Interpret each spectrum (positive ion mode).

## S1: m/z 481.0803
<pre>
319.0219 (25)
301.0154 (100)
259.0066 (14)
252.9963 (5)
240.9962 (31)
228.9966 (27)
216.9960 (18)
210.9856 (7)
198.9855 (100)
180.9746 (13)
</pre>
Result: No confident match or formula. It comes off at 20 s.

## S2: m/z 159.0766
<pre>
159.0764 (30) precursor
141.0183 (14)
134.9964 (15)
119.0186 (16)
116.9858 (24)
114.0550 (22) C5H8NO2+ loss of CH3NO
113.0709 (81) C5H9N2O+ loss of CH2O2
98.9753 (20)
70.0655 (100) C4H8N+ loss of C2H3NO3
56.9653 (23)
</pre>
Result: C6H11N2O3+; most likely C6H10N2O3 as [M+H]+. No structure assigned. Likely class: Carboxylic acids and derivatives. It comes off at 22 s.

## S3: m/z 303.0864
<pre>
303.0851 (19) precursor
207.0106 (9)
151.0393 (36) C8H7O3+
150.0461 (7)
137.0598 (100) C8H9O2+
</pre>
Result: C16H15O6+; most likely C16H14O6 as [M+H]+. No structure assigned. It comes off at 101 s.
Ranked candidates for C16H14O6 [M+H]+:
ferreirin, COc1ccc(C2COc3cc(O)cc(O)c3C2=O)c(O)c1: 0.21
Isoferreirin, COc1cc(O)ccc1C1COc2cc(O)cc(O)c2C1=O: 0.03
not listed: 0.76

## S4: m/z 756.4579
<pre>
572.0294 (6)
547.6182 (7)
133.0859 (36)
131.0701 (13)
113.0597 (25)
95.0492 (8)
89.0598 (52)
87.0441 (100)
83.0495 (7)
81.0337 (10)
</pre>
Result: By mass alone: 133.0859 C6H13O3+, 131.0701 C6H11O3+, 113.0597 C6H9O2+, 95.0492 C6H7O+, 89.0598 C4H9O2+, 87.0441 C4H7O2+, 83.0495 C5H7O+, 81.0337 C5H5O+. Possible markers: 133.0859 (polyethylene glycol unit), 89.0598 (polyethylene glycol unit). It comes off at 173 s.

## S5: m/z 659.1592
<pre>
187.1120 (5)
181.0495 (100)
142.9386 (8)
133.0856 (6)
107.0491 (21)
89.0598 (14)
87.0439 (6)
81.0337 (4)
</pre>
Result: Tentative formulas, best first: C31H31O16+, score 0.65. The first would be C31H30O16 as [M+H]+. Assuming C31H31O16+: fragment formulas: 187.1120 C13H15O+, 181.0495 C9H9O4+, 133.0856 C6H13O3+, 107.0491 C7H7O+, 89.0598 C4H9O2+, 87.0439 C4H7O2+, 81.0337 C5H5O+. It comes off at 202 s.

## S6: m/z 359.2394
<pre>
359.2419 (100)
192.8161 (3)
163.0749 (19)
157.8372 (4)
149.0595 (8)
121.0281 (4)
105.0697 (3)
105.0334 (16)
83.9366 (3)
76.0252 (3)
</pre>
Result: Composition C17H36NaO6+; not identified further. Another ion of the same compound would help confirm this. It comes off at 290 s.

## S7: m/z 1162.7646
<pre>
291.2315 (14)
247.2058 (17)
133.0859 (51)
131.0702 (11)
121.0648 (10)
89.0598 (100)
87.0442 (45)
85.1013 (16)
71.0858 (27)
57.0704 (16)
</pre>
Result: By mass alone: 133.0859 C6H13O3+, 131.0702 C6H11O3+, 121.0648 C8H9O+, 89.0598 C4H9O2+, 87.0442 C4H7O2+, 85.1013 C6H13+, 71.0858 C5H11+. Possible markers: 133.0859 (polyethylene glycol unit), 89.0598 (polyethylene glycol unit). It comes off at 334 s.

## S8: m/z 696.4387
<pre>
177.1116 (12) C8H17O4+
133.0858 (54) C6H13O3+
89.0597 (100) C4H9O2+
87.0441 (15) C4H7O2+
</pre>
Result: [M+NH4]+ of C30H62O16, probably HO-PEG15-OH, OCCOCCOCCOCCOCCOCCOCCOCCOCCOCCOCCOCCOCCOCCOCCO. Likely class: Organooxygen compounds. It comes off at 353 s.
Ranked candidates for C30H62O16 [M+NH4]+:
HO-PEG15-OH, OCCOCCOCCOCCOCCOCCOCCOCCOCCOCCOCCOCCOCCOCCOCCO: 0.89
not listed: 0.11

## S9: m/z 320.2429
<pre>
152.0997 (10)
151.0964 (21) C6H15O4+
133.0857 (12) C6H13O3+
90.0630 (29)
89.0597 (100) C4H9O2+
89.0232 (10) C3H5O3+
85.1012 (14) C6H13+
72.0892 (10)
71.0859 (22) C5H11+
57.0704 (43) C4H9+
</pre>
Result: Best ion formula, uncertain: C16H34NO5+. It comes off at 356 s.

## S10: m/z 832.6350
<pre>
177.1120 (14) C8H17O4+
133.0860 (42) C6H13O3+
117.0910 (8) C6H13O2+
89.0598 (100) C4H9O2+
87.0442 (15) C4H7O2+
85.1013 (16) C6H13+
73.0650 (8) C4H9O+
71.0858 (27) C5H11+
59.0497 (8) C3H7O+
57.0703 (29) C4H9+
</pre>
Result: Tentatively CCCCCCCCCCCCCCCCOCCOCCOCCOCCOCCOCCOCCOCCOCCOCCOCCOCCOCCO or a related isomer (C42H86O14, [M+NH4]+). Likely class: Organooxygen compounds. It comes off at 410 s.
Ranked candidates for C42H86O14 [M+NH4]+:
CCCCCCCCCCCCCCCCOCCOCCOCCOCCOCCOCCOCCOCCOCCOCCOCCOCCOCCO: 0.55
not listed: 0.45

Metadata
Organism: Homo sapiens
Mass spectrometer: Q Exactive
Preparation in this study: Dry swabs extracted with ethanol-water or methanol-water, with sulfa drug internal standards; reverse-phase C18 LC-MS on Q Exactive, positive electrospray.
Clinical group: Staphylococcus aureus device infection
Treatment: bacteriophage therapy with antibiotics
Material: nasal cavity swab
Method: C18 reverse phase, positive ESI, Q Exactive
Time: day 10
Extract: ethanol-water (1:1)
Data set: Bacteriophage
Repository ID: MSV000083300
